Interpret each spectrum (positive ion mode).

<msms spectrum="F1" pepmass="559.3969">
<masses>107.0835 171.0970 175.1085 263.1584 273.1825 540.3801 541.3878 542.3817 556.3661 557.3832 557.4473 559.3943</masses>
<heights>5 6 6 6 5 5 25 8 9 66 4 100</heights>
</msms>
Best ion formula, uncertain: C32H56NaO6+. A better scan would help confirm this. Eluted at 7.5 min.

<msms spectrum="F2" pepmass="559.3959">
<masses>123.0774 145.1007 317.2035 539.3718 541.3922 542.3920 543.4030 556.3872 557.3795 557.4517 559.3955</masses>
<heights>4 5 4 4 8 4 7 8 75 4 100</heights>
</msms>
Best ion formula, uncertain: C32H56NaO6+. A better scan would help confirm this. Eluted at 7.5 min.

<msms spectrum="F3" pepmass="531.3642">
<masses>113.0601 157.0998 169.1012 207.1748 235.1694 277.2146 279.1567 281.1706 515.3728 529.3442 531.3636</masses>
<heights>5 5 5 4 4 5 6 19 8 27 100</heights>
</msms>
Best ion formula, uncertain: C30H52NaO6+. A better scan would help confirm this. Eluted at 7.6 min.

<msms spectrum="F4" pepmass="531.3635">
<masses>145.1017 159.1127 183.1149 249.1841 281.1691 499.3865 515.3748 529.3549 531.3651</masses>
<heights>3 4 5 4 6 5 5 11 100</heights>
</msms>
Best ion formula, uncertain: C30H52NaO6+. Eluted at 7.6 min.

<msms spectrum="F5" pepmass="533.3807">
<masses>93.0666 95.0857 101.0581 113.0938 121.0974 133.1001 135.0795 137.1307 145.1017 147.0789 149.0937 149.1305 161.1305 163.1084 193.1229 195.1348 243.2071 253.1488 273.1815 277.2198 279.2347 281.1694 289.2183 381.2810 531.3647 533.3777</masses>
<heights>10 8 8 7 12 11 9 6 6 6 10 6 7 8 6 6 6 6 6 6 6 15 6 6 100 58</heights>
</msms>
Best ion formula, uncertain: C32H53O6+. Eluted at 7.7 min.

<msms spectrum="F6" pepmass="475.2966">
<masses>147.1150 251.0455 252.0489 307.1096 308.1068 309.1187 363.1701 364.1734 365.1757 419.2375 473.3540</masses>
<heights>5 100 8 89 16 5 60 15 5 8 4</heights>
<assignment>"C11H15+" "" "" "" "" "" "C20H28O4P+" "" "" "" ""</assignment>
</msms>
C28H44O4P+; most likely C28H43O4P as [M+H]+. No structure assigned. Eluted at 7.8 min.
Chance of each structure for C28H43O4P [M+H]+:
- bis(2,4-ditert-butylphenyl) hydrogen phosphate, CC(C)(C)c1ccc(OP(=O)(O)Oc2ccc(C(C)(C)C)cc2C(C)(C)C)c(C(C)(C)C)c1, p=30%
- bis(2,6-ditert-butylphenyl) hydrogen phosphate, CC(C)(C)c1cccc(C(C)(C)C)c1OP(=O)(O)Oc1c(C(C)(C)C)cccc1C(C)(C)C, p=7%
- CC(C)(C)CC(C)(C)c1ccc(OP(=O)(O)Oc2ccc(C(C)(C)CC(C)(C)C)cc2)cc1, p=4%
- bis(3,5-ditert-butylphenyl) hydrogen phosphate, CC(C)(C)c1cc(OP(=O)(O)Oc2cc(C(C)(C)C)cc(C(C)(C)C)c2)cc(C(C)(C)C)c1, p=3%
- other, p=56%

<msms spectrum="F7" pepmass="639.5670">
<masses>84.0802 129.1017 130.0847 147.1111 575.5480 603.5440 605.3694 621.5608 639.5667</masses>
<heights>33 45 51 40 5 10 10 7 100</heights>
<assignment>"C5H10N+" "C6H13N2O+" "C6H12NO2+" "C6H15N2O2+" "C37H71N2O2+" "C38H71N2O3+" "" "" "C38H75N2O5+ precursor"</assignment>
</msms>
C38H75N2O5+; most likely C38H74N2O5 as [M+H]+. No structure assigned. Eluted at 8.3 min.
Chance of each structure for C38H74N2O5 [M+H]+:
- NCCCCC(NC(=O)CCCCCCCCCCCCCCCCCCCCCCCCCCCCCCC(=O)O)C(=O)O (in silico), p=7%
- CCCCCCCCCCCCCCCC(=O)OC(CCCCCCCCCCCCC)CC(=O)NC(CCCCN)C(=O)O (in silico), p=6%
- other, p=87%

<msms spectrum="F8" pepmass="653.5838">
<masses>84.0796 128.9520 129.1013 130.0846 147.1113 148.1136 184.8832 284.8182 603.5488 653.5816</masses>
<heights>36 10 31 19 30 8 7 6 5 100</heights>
<assignment>"C5H10N+" "" "C6H13N2O+" "C6H12NO2+" "C6H15N2O2+" "" "" "" "" "C39H77N2O5+ precursor"</assignment>
</msms>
C39H77N2O5+; most likely C39H76N2O5 as [M+H]+. No structure assigned. Eluted at 9.0 min.
Chance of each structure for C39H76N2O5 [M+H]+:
- COC(=O)CCCCCCCCCCCCCCCCCCCCCCCCCCCCCCC(=O)NC(CCCCN)C(=O)O (in silico), p=10%
- other, p=90%

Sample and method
Organism or sample type: Homo sapiens
MS platform: maXis
Preparation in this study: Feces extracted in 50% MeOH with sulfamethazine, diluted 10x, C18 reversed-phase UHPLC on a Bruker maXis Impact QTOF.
Treatment: no buffer
Extract: 50% methanol
Clinical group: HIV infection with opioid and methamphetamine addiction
Material: feces
Method: C18 RP-UHPLC, Bruker maXis Impact
Study: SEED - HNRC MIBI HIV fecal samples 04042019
